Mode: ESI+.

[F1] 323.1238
124.076 7 C7H10NO+ (C8H9NO5 lost)
173.096 7 C12H13O+ (C3H6N2O5 lost)
216.102 7 C13H14NO2+ (C2H5NO4 lost)
259.103 8
260.091 8 C14H14NO4+ (CH5NO2 lost)
261.124 10 C14H17N2O3+ (CH2O3 lost)
261.159 7
263.105 8
277.117 18 C14H17N2O4+ (CH2O2 lost)
287.099 9
287.136 7
291.098 28 C14H15N2O5+ (CH4O lost)
291.134 11
305.113 49 C15H17N2O5+ (H2O lost)
305.149 33
306.098 8 C15H16NO6+ (NH3 lost)
306.135 8
323.124 100 C15H19N2O6+ (precursor)
Annotation: Ion formula probably C15H19N2O6+. Confidence 0.53. Observed at 2.9 min.

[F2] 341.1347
173.096 27 C12H13O+ (C3H8N2O6 lost)
175.076 27 C11H11O2+ (C4H10N2O5 lost)
189.091 35 C12H13O2+ (C3H8N2O5 lost)
215.107 26 C14H15O2+ (CH6N2O5 lost)
217.086 26 C13H13O3+ (C2H8N2O4 lost)
231.100 30
259.097 35
277.113 40
278.102 38 C14H16NO5+ (CH5NO2 lost)
295.126 36
305.106 41
306.098 48 C15H16NO6+ (H2O + NH3 lost)
309.108 27 C14H17N2O6+ (CH4O lost)
323.121 100
323.161 42
324.109 67
324.145 25
341.139 91
Annotation: Ion formula C15H21N2O7+; adduct and structure open. Confidence 0.95. Observed at 2.9 min.

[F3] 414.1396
114.091 82
227.107 23 C15H15O2+ (C3H9NO8 lost)
259.096 26 C15H15O4+ (C3H9NO6 lost)
271.097 22 C16H15O4+ (C2H9NO6 lost)
287.091 30 C16H15O5+ (C2H9NO5 lost)
297.112 22
315.086 42 C17H15O6+ (CH9NO4 lost)
315.122 38
333.097 45 C17H17O7+ (CH7NO3 lost)
333.134 28
343.120 39
351.109 47 C17H19O8+ (CH5NO2 lost)
361.090 59 C18H17O8+ (2 H2O + NH3 lost)
361.125 40
379.099 100
379.140 45
396.130 25 C18H22NO9+ (H2O lost)
397.108 65
Annotation: Ion formula C18H24NO10+; adduct and structure open. Confidence 0.96. Observed at 2.7 min.

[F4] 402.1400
114.091 50
229.086 17 C14H13O3+ (C3H11NO7 lost)
233.080 17 C13H13O4+ (C4H11NO6 lost)
257.081 17 C15H13O4+ (C2H11NO6 lost)
275.092 34 C15H15O5+ (C2H9NO5 lost)
293.102 24 C15H17O6+ (C2H7NO4 lost)
303.086 41 C16H15O6+ (CH9NO4 lost)
303.122 27
321.097 63 C16H17O7+ (CH7NO3 lost)
321.133 21
331.081 23 C17H15O7+ (H9NO3 lost)
331.118 28
339.108 33 C16H19O8+ (CH5NO2 lost)
349.092 62 C17H17O8+ (2 H2O + NH3 lost)
349.129 36
367.100 100
367.145 39
385.109 49
Annotation: Ion formula C17H24NO10+; adduct and structure open. Confidence 0.99. Observed at 2.6 min.

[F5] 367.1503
277.120 6
285.114 4
289.120 6
303.091 6
303.130 6 C13H21NO7+•
304.118 5 C16H18NO5+ (CH5NO2 lost)
307.128 6 C15H19N2O5+ (C2H4O2 lost)
317.112 6
321.107 6
321.144 6 C16H21N2O5+ (CH2O2 lost)
322.132 5
331.126 9
335.124 10 C16H19N2O6+ (CH4O lost)
349.100 13
349.139 32 C17H21N2O6+ (H2O lost)
349.179 6
350.127 11
367.151 100 C17H23N2O7+ (precursor)
Annotation: Ion formula C17H23N2O7+; adduct and structure open. A better scan would help confirm this. Confidence 0.92. Observed at 2.5 min.

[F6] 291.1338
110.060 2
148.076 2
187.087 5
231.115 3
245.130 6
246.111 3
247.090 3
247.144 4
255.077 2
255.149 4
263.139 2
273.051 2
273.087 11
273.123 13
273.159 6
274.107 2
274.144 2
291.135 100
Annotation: Ion formula C15H19N2O4+; adduct and structure open. Observed at 2.7 min.

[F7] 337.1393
159.081 3 C11H11O+ (C5H10N2O5 lost)
185.096 4 C13H13O+ (C3H8N2O5 lost)
201.091 3 C13H13O2+ (C3H8N2O4 lost)
259.110 4
273.117 5
274.108 5 C15H16NO4+ (CH5NO2 lost)
275.138 5
277.117 7 C14H17N2O4+ (C2H4O2 lost)
291.133 13 C15H19N2O4+ (CH2O2 lost)
292.118 5 C15H18NO5+ (CH3NO lost)
293.149 5 C15H21N2O4+ (CO2 lost)
301.115 5
305.113 7 C15H17N2O5+ (CH4O lost)
319.090 7
319.128 34 C16H19N2O5+ (H2O lost)
319.167 10
320.110 6
337.140 100 C16H21N2O6+ (precursor)
Annotation: Ion formula probably C16H21N2O6+. Confidence 0.85. Observed at 2.7 min.

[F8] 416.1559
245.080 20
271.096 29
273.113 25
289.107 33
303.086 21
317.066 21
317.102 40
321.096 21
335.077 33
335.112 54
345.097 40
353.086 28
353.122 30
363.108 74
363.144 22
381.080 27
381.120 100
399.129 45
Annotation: Losses from the precursor: NH3 to 399.129, H2O + NH3 to 381.120. Observed at 2.5 min.

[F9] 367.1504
173.096 8 C12H13O+ (C5H10N2O6 lost)
201.091 8 C13H13O2+ (C4H10N2O5 lost)
257.118 7 C16H17O3+ (CH6N2O4 lost)
289.117 10 C12H19NO7+•
303.090 8
303.129 11
305.149 7 C16H21N2O4+ (CH2O3 lost)
307.128 7 C15H19N2O5+ (C2H4O2 lost)
317.113 11 C16H17N2O5+ (CH6O2 lost)
321.102 8
321.144 11 C16H21N2O5+ (CH2O2 lost)
331.125 10
335.124 17 C16H19N2O6+ (CH4O lost)
349.100 16
349.139 40 C17H21N2O6+ (H2O lost)
349.178 7
350.124 19 C17H20NO7+ (NH3 lost)
367.150 100 C17H23N2O7+ (precursor)
Annotation: Ion formula probably C17H23N2O7+. A better scan would help confirm this. Confidence 0.82. Observed at 2.8 min.

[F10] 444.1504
114.091 32
273.113 25 C16H17O4+ (C3H9NO7 lost)
299.091 24 C17H15O5+ (C2H11NO6 lost)
301.107 31 C17H17O5+ (C2H9NO6 lost)
317.102 39 C17H17O6+ (C2H9NO5 lost)
331.082 23 C17H15O7+ (C2H11NO4 lost)
335.114 25 C17H19O7+ (C2H7NO4 lost)
345.097 63 C18H17O7+ (CH9NO4 lost)
345.134 35
363.108 71 C18H19O8+ (CH7NO3 lost)
363.145 25
373.087 36
373.128 30
381.119 36 C18H21O9+ (CH5NO2 lost)
391.099 96
391.140 47
409.110 100
427.123 59 C19H23O11+ (NH3 lost)
Annotation: Ion formula C19H26NO11+; adduct and structure open. Confidence 1.00. Observed at 2.7 min.

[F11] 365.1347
114.091 9 C6H12NO+
124.076 6 C7H10NO+
185.096 7 C13H13O+ (C4H8N2O6 lost)
213.091 6 C14H13O2+ (C3H8N2O5 lost)
301.114 9
303.133 6 C16H19N2O4+ (CH2O3 lost)
305.112 8
319.125 12
321.145 6 C16H21N2O5+ (CO2 lost)
329.111 9
333.109 5 C16H17N2O6+ (CH4O lost)
333.146 7
347.081 6
347.123 39 C17H19N2O6+ (H2O lost)
347.161 14
348.111 8
348.153 8
365.134 100 C17H21N2O7+ (precursor)
Annotation: Ion formula probably C17H21N2O7+. A better scan would help confirm this. Confidence 0.72. Observed at 2.6 min.

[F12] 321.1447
173.096 3 C12H13O+ (C4H8N2O4 lost)
187.112 3 C13H15O+ (C3H6N2O4 lost)
215.105 3
219.113 7 C12H15N2O2+ (C4H6O3 lost)
257.091 3
259.143 3 C15H19N2O2+ (CH2O3 lost)
261.125 3
275.100 3
275.138 6
277.155 3 C15H21N2O3+ (CO2 lost)
285.086 5
289.082 3
289.118 11 C15H17N2O4+ (CH4O lost)
303.096 12
303.133 15 C16H19N2O4+ (H2O lost)
303.170 3
304.116 3
321.145 100 C16H21N2O5+ (precursor)
Annotation: Ion formula probably C16H21N2O5+. Confidence 0.88. Observed at 3.0 min.
Ranked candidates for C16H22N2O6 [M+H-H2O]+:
- Pyriferine b, C=C1CCC(OC)C(=O)C1=C(O)C1(C)NC(=O)CCC(N)C(=O)O1 (12%)
- other (88%)

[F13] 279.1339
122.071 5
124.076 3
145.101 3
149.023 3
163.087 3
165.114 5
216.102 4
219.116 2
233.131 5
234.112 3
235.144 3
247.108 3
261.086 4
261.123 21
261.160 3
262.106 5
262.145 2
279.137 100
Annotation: Losses from the precursor: H2O to 261.123, CH4O to 247.108, CO2 to 235.144, CH3NO to 234.112. Candidate ion formulas, none certain: C14H19N2O4+ (score 0.92, explains 56%). Top candidate: [M+H]+ of C14H18N2O4. Assuming C14H19N2O4+: assigned ions: 261.123 C14H17N2O3+, 247.108 C13H15N2O3+, 235.144 C13H19N2O2+, 234.112 C13H16NO3+, 216.102 C13H14NO2+, 163.087 C9H11N2O+, 149.023 C8H5O3+, 145.101 C11H13+, 124.076 C7H10NO+. Observed at 2.8 min.

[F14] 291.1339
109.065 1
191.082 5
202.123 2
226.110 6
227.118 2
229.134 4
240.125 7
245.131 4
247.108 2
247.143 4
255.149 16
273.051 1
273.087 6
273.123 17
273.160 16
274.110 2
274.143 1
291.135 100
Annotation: Ion formula probably C15H19N2O4+. A better scan would help confirm this. Observed at 2.5 min.

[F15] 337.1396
157.101 5 C12H13+ (C4H8N2O6 lost)
185.096 4 C13H13O+ (C3H8N2O5 lost)
255.102 4
259.109 6
273.118 6
275.139 7 C15H19N2O3+ (CH2O3 lost)
277.118 8 C14H17N2O4+ (C2H4O2 lost)
287.102 3 C15H15N2O4+ (CH6O2 lost)
291.132 11
292.116 5
293.149 5 C15H21N2O4+ (CO2 lost)
301.116 6
305.113 12 C15H17N2O5+ (CH4O lost)
319.090 4
319.128 34 C16H19N2O5+ (H2O lost)
319.166 10
320.111 9
337.139 100 C16H21N2O6+ (precursor)
Annotation: Ion formula probably C16H21N2O6+. Confidence 0.81. Observed at 2.8 min.

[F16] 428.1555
99.044 17 C5H7O2+
227.106 18 C15H15O2+
243.102 17 C15H15O3+ (C4H11NO7 lost)
301.107 42 C17H17O5+ (C2H9NO5 lost)
315.088 17
329.102 31 C18H17O6+ (CH9NO4 lost)
329.138 23
347.112 67 C18H19O7+ (CH7NO3 lost)
347.150 17
357.097 39 C19H17O7+ (H9NO3 lost)
365.087 18 C17H17O9+ (C2H9NO lost)
365.126 39
375.108 73 C19H19O8+ (2 H2O + NH3 lost)
375.145 30
393.079 18
393.118 100 C19H21O9+ (H2O + NH3 lost)
410.109 19
411.131 46
Annotation: C19H26NO10+; most likely C19H22O10 as [M+NH4]+. No structure assigned. Confidence 0.85. Observed at 2.8 min.

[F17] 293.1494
110.060 2 C6H8NO+ (C9H13NO3 lost)
123.079 2
159.081 2 C11H11O+ (C4H10N2O3 lost)
167.082 3 C8H11N2O2+ (C7H10O2 lost)
204.102 2 C12H14NO2+ (C3H7NO2 lost)
231.114 2
233.092 2 C12H13N2O3+ (C3H8O lost)
247.107 4 C13H15N2O3+ (C2H6O lost)
247.146 4
248.128 2 C14H18NO3+ (CH3NO lost)
249.125 2
261.089 2
261.122 3 C14H17N2O3+ (CH4O lost)
265.154 2 C14H21N2O3+ (CO lost)
275.103 7
275.140 16 C15H19N2O3+ (H2O lost)
276.125 2
293.150 100 C15H21N2O4+ (precursor)
Annotation: C15H21N2O4+; most likely C15H20N2O4 as [M+H]+. No structure assigned. A better scan would help confirm this. Confidence 0.72. Observed at 2.8 min.

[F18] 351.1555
95.086 3 C7H11+
114.092 4 C6H12NO+
273.121 2 C12H19NO6+•
277.118 3 C14H17N2O4+ (C3H6O2 lost)
287.096 3
287.132 2
289.118 3 C15H17N2O4+ (C2H6O2 lost)
289.154 3 C16H21N2O3+ (CH2O3 lost)
291.133 3 C15H19N2O4+ (C2H4O2 lost)
305.110 5
305.148 3 C16H21N2O4+ (CH2O2 lost)
315.093 3
315.131 4
319.128 11 C16H19N2O5+ (CH4O lost)
333.106 10
333.144 16 C17H21N2O5+ (H2O lost)
334.135 4
351.157 100 C17H23N2O6+ (precursor)
Annotation: Ion formula probably C17H23N2O6+. Confidence 0.85. Observed at 2.6 min.

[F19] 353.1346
201.090 12 C13H13O2+ (C3H8N2O5 lost)
243.102 9 C15H15O3+ (CH6N2O4 lost)
271.097 11
275.100 10 C11H17NO7+•
289.115 18 C12H19NO7+•
290.103 8 C15H16NO5+ (CH5NO2 lost)
291.134 9 C15H19N2O4+ (CH2O3 lost)
293.112 12
307.127 24
317.108 16
317.145 11
321.108 19 C15H17N2O6+ (CH4O lost)
321.145 9
335.123 72 C16H19N2O6+ (H2O lost)
335.161 25
336.109 19 C16H18NO7+ (NH3 lost)
336.150 9
353.134 100 C16H21N2O7+ (precursor)
Annotation: Ion formula probably C16H21N2O7+. Confidence 0.80. Observed at 2.7 min.

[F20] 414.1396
101.060 25 C5H9O2+
111.044 24 C6H7O2+
227.107 23 C15H15O2+ (C3H9NO8 lost)
259.097 26 C15H15O4+ (C3H9NO6 lost)
287.091 29 C16H15O5+ (C2H9NO5 lost)
305.102 32 C16H17O6+ (C2H7NO4 lost)
315.086 26 C17H15O6+ (CH9NO4 lost)
315.122 45
333.097 65 C17H17O7+ (CH7NO3 lost)
333.134 41
343.118 36
351.108 46 C17H19O8+ (CH5NO2 lost)
361.090 61
361.131 50
379.103 100 C18H19O9+ (H2O + NH3 lost)
379.141 56
396.124 26
397.110 77
Annotation: C18H24NO10+; most likely C18H20O10 as [M+NH4]+. No structure assigned. Confidence 0.89. Observed at 2.8 min.

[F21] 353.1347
173.096 10 C12H13O+ (C4H8N2O6 lost)
201.091 9 C13H13O2+ (C3H8N2O5 lost)
229.084 9
275.101 12 C11H17NO7+•
289.114 16
291.134 12 C15H19N2O4+ (CH2O3 lost)
293.113 14 C14H17N2O5+ (C2H4O2 lost)
307.127 20
317.106 11
317.144 11
318.099 12 C16H16NO6+ (H2O + NH3 lost)
321.108 22 C15H17N2O6+ (CH4O lost)
321.146 10
335.123 55 C16H19N2O6+ (H2O lost)
335.160 22
336.104 15
336.145 13
353.134 100 C16H21N2O7+ (precursor)
Annotation: Ion formula C16H21N2O7+; adduct and structure open. A better scan would help confirm this. Confidence 0.92. Observed at 2.8 min.

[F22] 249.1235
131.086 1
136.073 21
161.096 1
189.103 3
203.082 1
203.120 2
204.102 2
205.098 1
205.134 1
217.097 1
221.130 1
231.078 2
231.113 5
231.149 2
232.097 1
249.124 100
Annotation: Ion formula probably C13H17N2O3+. Observed at 2.6 min.

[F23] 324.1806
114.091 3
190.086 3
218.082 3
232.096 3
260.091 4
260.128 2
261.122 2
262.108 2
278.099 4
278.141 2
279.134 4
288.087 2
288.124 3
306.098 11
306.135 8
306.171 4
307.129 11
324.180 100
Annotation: Ion formula C17H26NO5+; adduct and structure open. Another ion of the same compound would help confirm this. Observed at 2.7 min.

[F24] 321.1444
152.144 2 C10H18N+ (C6H3NO5 lost)
173.096 2 C12H13O+ (C4H8N2O4 lost)
231.113 2 C13H15N2O2+ (C3H6O3 lost)
257.090 2
259.107 2 C14H15N2O3+ (C2H6O2 lost)
259.145 4 C15H19N2O2+ (CH2O3 lost)
261.123 2 C14H17N2O3+ (C2H4O2 lost)
271.108 2 C15H15N2O3+ (CH6O2 lost)
275.101 3
275.137 4
277.118 2 C14H17N2O4+ (C2H4O lost)
277.155 3 C15H21N2O3+ (CO2 lost)
285.122 2
289.118 5 C15H17N2O4+ (CH4O lost)
303.097 12
303.134 20 C16H19N2O4+ (H2O lost)
304.124 2
321.145 100 C16H21N2O5+ (precursor)
Annotation: Ion formula probably C16H21N2O5+. A better scan would help confirm this. Confidence 0.89. Observed at 2.7 min.

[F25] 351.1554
185.096 3 C13H13O+ (C4H10N2O5 lost)
201.091 3 C13H13O2+ (C4H10N2O4 lost)
273.121 3 C12H19NO6+•
287.097 3
289.154 4 C16H21N2O3+ (CH2O3 lost)
291.097 3 C14H15N2O5+ (C3H8O lost)
291.134 5 C15H19N2O4+ (C2H4O2 lost)
305.116 5
305.145 5
307.166 3 C16H23N2O4+ (CO2 lost)
315.131 5
319.092 4
319.129 12 C16H19N2O5+ (CH4O lost)
333.106 12
333.144 20 C17H21N2O5+ (H2O lost)
333.183 3
334.132 8
351.156 100 C17H23N2O6+ (precursor)
Annotation: Ion formula probably C17H23N2O6+. Confidence 0.75. Observed at 2.8 min.

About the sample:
Source given for the study: environmental samples
Instrument: Q Exactive
Preparation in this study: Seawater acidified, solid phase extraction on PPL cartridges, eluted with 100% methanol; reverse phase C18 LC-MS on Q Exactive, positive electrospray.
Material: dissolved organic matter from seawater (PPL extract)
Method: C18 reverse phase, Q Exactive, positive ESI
Extract: solid phase extraction (PPL), methanol
Dataset: Lab ETNP 2017 and 2018
